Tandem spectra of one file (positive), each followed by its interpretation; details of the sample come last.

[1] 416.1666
290.1362 100 C11H20N3O6+
284.1010 61 C12H16N2O6+•
416.1669 50 C17H26N3O9+ precursor
70.0660 46 C4H8N+
169.0976 37 C8H13N2O2+
141.1026 24 C7H13N2O+
398.1541 18
159.0768 18 C6H11N2O3+
266.0901 17 C12H14N2O5+•
318.1153 15
248.1254 14 C9H18N3O5+
301.1518 14
152.0573 12
173.0928 12 C7H13N2O3+
380.1422 11
147.0768 10 C5H11N2O3+
269.1503 10 C13H21N2O4+
84.0452 9 C4H6NO+
300.1036 9
270.1458 9 C12H20N3O4+
212.0930 9 C10H14NO4+
398.2046 7
Call: Tentative composition C17H26N3O9+. This ion alone may not settle the call. RT 267 s.

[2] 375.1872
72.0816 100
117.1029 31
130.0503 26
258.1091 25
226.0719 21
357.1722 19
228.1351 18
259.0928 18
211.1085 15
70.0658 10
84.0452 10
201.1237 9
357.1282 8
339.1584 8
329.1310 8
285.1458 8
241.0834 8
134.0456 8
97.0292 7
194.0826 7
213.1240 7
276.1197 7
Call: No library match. Candidate ion formulas, none certain: C15H27N4O7+ (84% of fragment height). By mass alone: 130.0503 C5H8NO3+, 117.1029 C5H13N2O+, 97.0292 C5H5O2+, 84.0452 C4H6NO+, 72.0816 C4H10N+, 70.0658 C4H8N+. RT 267 s.

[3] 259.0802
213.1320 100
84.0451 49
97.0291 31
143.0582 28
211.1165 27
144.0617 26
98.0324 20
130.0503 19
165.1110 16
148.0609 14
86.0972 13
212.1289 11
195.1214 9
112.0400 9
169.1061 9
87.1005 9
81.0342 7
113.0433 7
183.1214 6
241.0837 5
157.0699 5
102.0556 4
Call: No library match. Formula: undetermined. Precursor loses C6H10O5 to 97.0291. By mass alone: 148.0609 C5H10NO4+, 130.0503 C5H8NO3+, 112.0400 C5H6NO2+, 97.0291 C5H5O2+, 84.0451 C4H6NO+, 81.0342 C5H5O+. Commonly read as 84.0451 (glutamate or glutamine fragment), though other structures fit. RT 267 s.

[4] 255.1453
156.0773 100 C6H10N3O2+ (C5H9NO lost)
237.1242 92
177.1029 84 C10H13N2O+ (CH6N2O2 lost)
97.0291 66 C5H5O2+
195.1132 59 C10H15N2O2+ (CH4N2O lost)
209.1004 38
112.0509 20 C4H6N3O+
238.1059 20
70.0660 19 C4H8N+
110.0715 17 C5H8N3+
237.0888 17
96.0451 17 C5H6NO+
210.1133 16
72.0816 14 C4H10N+
238.0695 14
182.0966 13
166.0605 13
142.0501 12 C6H8NO3+
126.0554 12 C6H8NO2+
84.0814 12 C5H10N+
213.1245 12 C10H17N2O3+ (CH2N2 lost)
136.0395 11 C7H6NO2+
Call: Likely formula C11H18N4O3 ([M+H]+, ion C11H19N4O3+). Likely class: Carboxylic acids and derivatives. This scan alone may not settle the call. RT 267 s.

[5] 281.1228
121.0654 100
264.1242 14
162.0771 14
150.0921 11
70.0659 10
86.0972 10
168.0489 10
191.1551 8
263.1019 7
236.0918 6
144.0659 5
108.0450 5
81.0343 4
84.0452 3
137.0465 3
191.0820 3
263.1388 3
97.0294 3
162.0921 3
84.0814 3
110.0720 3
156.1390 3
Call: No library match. Formula: undetermined. By mass alone: 162.0771 C6H12NO4+, 144.0659 C6H10NO3+, 121.0654 C8H9O+, 108.0450 C6H6NO+, 86.0972 C5H12N+, 70.0659 C4H8N+. RT 267 s.

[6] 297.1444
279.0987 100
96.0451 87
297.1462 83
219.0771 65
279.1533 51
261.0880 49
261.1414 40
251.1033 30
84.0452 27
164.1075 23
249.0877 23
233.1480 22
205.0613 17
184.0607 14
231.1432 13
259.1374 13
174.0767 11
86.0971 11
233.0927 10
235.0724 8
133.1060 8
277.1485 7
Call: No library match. Formula: undetermined. Precursor loses C2H6O to 251.1033. By mass alone: 164.1075 C10H14NO+, 96.0451 C5H6NO+, 86.0971 C5H12N+, 84.0452 C4H6NO+. Commonly read as 84.0452 (glutamate or glutamine fragment), though other structures fit. RT 268 s.

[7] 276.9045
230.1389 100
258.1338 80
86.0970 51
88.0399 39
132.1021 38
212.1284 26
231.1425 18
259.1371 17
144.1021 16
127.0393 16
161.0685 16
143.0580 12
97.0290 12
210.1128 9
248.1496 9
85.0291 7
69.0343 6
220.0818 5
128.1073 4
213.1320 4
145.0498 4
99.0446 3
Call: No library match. Formula: undetermined. By mass alone: 69.0343 C4H5O+. RT 268 s.

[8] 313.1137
137.0463 100 C5H5N4O+
152.0571 42
295.0939 28
296.1020 17
295.1303 17
97.0290 14 C5H5O2+
72.0816 14 C4H10N+
313.1106 12
70.0659 12 C4H8N+
136.0625 9
117.0551 9 C5H9O3+
166.0869 8 C9H12NO2+
169.0365 8 C5H5N4O3+
217.1196 8 C9H17N2O4+ (C3N2O2 lost)
153.0411 8 C5H5N4O2+
127.0398 7 C6H7O3+
267.0986 6
250.1071 6
171.1502 6
81.0342 5 C5H5O+
111.0445 5 C6H7O2+
199.1158 5
Call: Likely formula C12H16N4O6 ([M+H]+, ion C12H17N4O6+). RT 268 s.

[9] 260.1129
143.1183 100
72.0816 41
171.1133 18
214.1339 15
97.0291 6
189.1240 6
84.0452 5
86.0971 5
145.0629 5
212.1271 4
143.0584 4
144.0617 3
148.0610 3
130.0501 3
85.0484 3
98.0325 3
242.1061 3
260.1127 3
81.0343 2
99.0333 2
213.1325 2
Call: Ion formula C11H18NO6+; adduct and structure open. This scan alone may not settle the call. Some main peaks are unassigned, so the spectrum may be mixed. RT 270 s.

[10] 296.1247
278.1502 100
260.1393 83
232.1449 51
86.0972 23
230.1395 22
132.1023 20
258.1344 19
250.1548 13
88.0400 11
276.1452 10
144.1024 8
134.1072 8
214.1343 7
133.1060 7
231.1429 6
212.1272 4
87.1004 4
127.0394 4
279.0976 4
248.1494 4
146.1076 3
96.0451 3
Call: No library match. Formula: undetermined. By mass alone: 144.1024 C7H14NO2+, 132.1023 C6H14NO2+, 88.0400 C3H6NO2+, 86.0972 C5H12N+. Commonly read as 86.0972 (leucine or isoleucine immonium), though other structures fit. RT 270 s.

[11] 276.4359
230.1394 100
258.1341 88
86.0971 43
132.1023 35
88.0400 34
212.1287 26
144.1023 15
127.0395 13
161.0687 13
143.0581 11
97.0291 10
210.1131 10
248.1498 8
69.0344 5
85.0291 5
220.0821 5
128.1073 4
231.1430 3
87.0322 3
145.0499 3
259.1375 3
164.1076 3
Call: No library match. Formula: undetermined. RT 270 s.

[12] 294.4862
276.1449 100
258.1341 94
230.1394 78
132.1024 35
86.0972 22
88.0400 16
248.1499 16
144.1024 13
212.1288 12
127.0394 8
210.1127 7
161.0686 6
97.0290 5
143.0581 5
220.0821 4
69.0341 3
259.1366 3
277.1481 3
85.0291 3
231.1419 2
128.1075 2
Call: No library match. Formula: undetermined. By mass alone: 88.0400 C3H6NO2+, 86.0972 C5H12N+. Commonly read as 86.0972 (leucine or isoleucine immonium), though other structures fit. RT 270 s.

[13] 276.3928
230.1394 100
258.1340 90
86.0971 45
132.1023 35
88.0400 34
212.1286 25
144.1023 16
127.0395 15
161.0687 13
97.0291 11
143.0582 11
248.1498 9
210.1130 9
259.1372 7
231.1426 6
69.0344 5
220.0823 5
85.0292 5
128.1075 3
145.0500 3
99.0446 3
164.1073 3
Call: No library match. Formula: undetermined. RT 271 s.

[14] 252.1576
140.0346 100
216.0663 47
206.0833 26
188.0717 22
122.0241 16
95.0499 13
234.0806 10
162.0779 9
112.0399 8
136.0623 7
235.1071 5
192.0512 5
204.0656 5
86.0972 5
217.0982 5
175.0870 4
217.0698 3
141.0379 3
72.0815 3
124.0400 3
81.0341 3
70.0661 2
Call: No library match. Formula: undetermined. By mass alone: 162.0779 C7H8N5+, 136.0623 C5H6N5+. RT 271 s.

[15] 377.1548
245.1138 100 C10H17N2O5+
130.0503 24 C5H8NO3+
215.1401 23 C10H19N2O3+
359.1426 21
227.0746 19
72.0816 18 C4H10N+
73.0293 17 C3H5O2+
287.1239 14
227.1034 13 C10H15N2O4+
248.0810 13 C12H12N2O4+•
215.1039 13 C9H15N2O4+
269.1139 12 C12H17N2O5+
70.0658 11 C4H8N+
97.0290 10 C5H5O2+
197.0926 10 C9H13N2O3+
57.0343 10 C3H5O+
226.0713 9 C10H12NO5+
131.0534 8
84.0449 8 C4H6NO+
110.0718 8
85.0292 8 C4H5O2+
209.0926 7 C10H13N2O3+
Call: Likely formula C15H24N2O9 ([M+H]+, ion C15H25N2O9+). RT 271 s.

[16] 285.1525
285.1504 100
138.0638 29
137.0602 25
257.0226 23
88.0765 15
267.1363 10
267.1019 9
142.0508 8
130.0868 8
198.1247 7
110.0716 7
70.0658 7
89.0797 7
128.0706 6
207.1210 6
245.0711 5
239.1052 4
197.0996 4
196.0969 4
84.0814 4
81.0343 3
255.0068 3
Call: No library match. Formula: undetermined. By mass alone: 130.0868 C6H12NO2+, 88.0765 C4H10NO+, 84.0814 C5H10N+, 81.0343 C5H5O+, 70.0658 C4H8N+. Commonly read as 70.0658 (proline immonium), though other structures fit. RT 271 s.

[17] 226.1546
209.1290 100 C11H17N2O2+ (NH3 lost)
226.1558 63 C11H20N3O2+ precursor
180.0660 32
97.0290 24 C5H5O2+
130.0503 12
208.0610 9
96.0451 7 C5H6NO+
208.0961 7
152.0708 6 C8H10NO2+ (C3H10N2 lost)
84.0451 6 C4H6NO+
70.0660 5 C4H8N+
162.0551 5
180.1018 5 C10H14NO2+ (CH6N2 lost)
210.1323 5
138.0555 4 C7H8NO2+ (C4H12N2 lost)
162.0919 4
209.0923 4
164.0975 4
84.0816 3
198.0761 3
125.0712 3
87.0448 3
Call: Likely formula C11H19N3O2 ([M+H]+, ion C11H20N3O2+). Likely class: Carboxylic acids and derivatives. This scan alone may not settle the call. RT 272 s.
Ranked candidates for C11H19N3O2 [M+H]+: 0.36 NCCCCC1NC(=O)C2CCCN2C1=O; 0.64 something else

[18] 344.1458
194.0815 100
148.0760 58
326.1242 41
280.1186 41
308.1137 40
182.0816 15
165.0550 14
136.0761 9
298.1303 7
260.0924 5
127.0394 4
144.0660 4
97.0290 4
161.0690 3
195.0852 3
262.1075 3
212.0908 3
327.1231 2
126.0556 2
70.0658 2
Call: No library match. Formula: undetermined. By mass alone: 148.0760 C9H10NO+, 136.0761 C8H10NO+. RT 272 s.

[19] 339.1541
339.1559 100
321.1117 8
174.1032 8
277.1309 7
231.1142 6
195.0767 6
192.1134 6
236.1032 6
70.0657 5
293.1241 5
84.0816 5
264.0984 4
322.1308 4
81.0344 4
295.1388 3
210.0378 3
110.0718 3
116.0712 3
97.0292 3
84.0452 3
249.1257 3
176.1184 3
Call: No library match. Formula: undetermined. By mass alone: 174.1032 C10H12N3+, 116.0712 C5H10NO2+, 110.0718 C5H8N3+, 97.0292 C5H5O2+, 84.0816 C5H10N+, 84.0452 C4H6NO+, 81.0344 C5H5O+, 70.0657 C4H8N+. Commonly read as 110.0718 (histidine immonium), 84.0816 (lysine or pipecolate immonium), 84.0452 (glutamate or glutamine fragment), though other structures fit. RT 272 s.

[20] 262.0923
216.1234 100
130.0503 61 C5H8NO3+
72.0816 47 C4H10N+
244.1203 43
216.0886 33 C9H14NO5+ (CH2O2 lost)
262.0897 32
97.0288 26 C5H5O2+
198.1124 19
118.0866 18 C5H12NO2+
94.0297 18 C5H4NO+
172.0618 17 C7H10NO4+ (C3H6O3 lost)
70.0657 16 C4H8N+
84.0812 14 C5H10N+
160.0868 13
130.0861 13 C6H12NO2+
159.1131 12
84.0448 12 C4H6NO+
202.0865 12
151.0751 11 C9H11O2+
191.9720 11
86.0971 10 C5H12N+
143.1182 10
Call: Tentative composition C10H16NO7+. RT 272 s.

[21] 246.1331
200.1649 100
246.1351 59 C11H20NO5+ precursor
86.0972 49 C5H12N+
200.0929 32 C9H14NO4+ (C2H6O lost)
200.1296 30 C10H18NO3+ (CH2O2 lost)
228.0848 25
228.1234 25 C11H18NO4+ (H2O lost)
70.0659 19 C4H8N+
126.0554 15 C6H8NO2+
182.0819 15 C9H12NO3+ (C2H8O2 lost)
144.1022 10 C7H14NO2+
228.1595 9
97.0290 8 C5H5O2+
84.0452 8 C4H6NO+
166.1597 8
71.0691 8
204.0994 7
186.0747 7
86.0608 7 C4H8NO+
156.0651 7
182.1185 6 C10H16NO2+ (CH2O2 + H2O lost)
72.0816 6 C4H10N+
Call: Ion formula C11H20NO5+; adduct and structure open. Likely class: Carboxylic acids and derivatives. RT 273 s.

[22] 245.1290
70.0659 100 C4H8N+
113.0216 28
120.0813 23 C8H10N+
245.1297 21 C14H17N2O2+ precursor
155.0319 21
113.0350 15 C4H5N2O2+
86.0972 14 C5H12N+
128.0712 11 C6H10NO2+
200.1648 9
200.0931 7
217.1342 6 C13H17N2O+ (CO lost)
227.1028 5
144.1023 5
228.1235 5
228.0853 5
84.0816 5 C5H10N+
72.0816 5 C4H10N+
98.0606 5 C5H8NO+
197.0922 5
84.0452 5 C4H6NO+
182.0819 4
200.1286 4
Call: Tentatively cyclo(L-Phe-D-Pro), O=C1NC(Cc2ccccc2)C(=O)N2CCCC12 or a related isomer (C14H16N2O2, [M+H]+). Likely class: Carboxylic acids and derivatives. RT 274 s.
Ranked candidates for C14H16N2O2 [M+H]+: 0.32 cyclo(L-Phe-D-Pro), O=C1NC(Cc2ccccc2)C(=O)N2CCCC12; 0.68 something else

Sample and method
Source given for the study: cereal vinegar sediment (food)
Acquired on: Q Exactive HF-X
Material: cereal vinegar sediment
Extract: 80% methanol
Method: positive mode, HSS T3, Q Exactive HF-X
Study: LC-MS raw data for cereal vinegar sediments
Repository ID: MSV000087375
